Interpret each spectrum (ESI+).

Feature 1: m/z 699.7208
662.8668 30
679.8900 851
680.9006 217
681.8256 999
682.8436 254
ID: Likely inorganic or metal-containing ion. Observed at 316 s.

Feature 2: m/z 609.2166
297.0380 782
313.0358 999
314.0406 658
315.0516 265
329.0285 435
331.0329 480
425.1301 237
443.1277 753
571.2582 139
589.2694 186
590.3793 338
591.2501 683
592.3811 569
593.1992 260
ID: Tentative composition C29H37O14+. Some main peaks are unassigned, so the spectrum may be mixed. Observed at 711 s.

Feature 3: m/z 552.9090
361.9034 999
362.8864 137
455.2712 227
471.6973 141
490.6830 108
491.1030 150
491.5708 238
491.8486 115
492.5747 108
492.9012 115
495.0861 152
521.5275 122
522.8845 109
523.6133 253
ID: Likely inorganic or metal-containing ion. Observed at 1131 s.

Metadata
Species: Fungi
Instrument: amaZon X
Preparation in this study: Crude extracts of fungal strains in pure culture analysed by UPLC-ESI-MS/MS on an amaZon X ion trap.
Setting: root endosphere isolate
Material: crude extract of pure fungal culture
Method: UPLC-ESI-MS/MS, amaZon X
Dataset: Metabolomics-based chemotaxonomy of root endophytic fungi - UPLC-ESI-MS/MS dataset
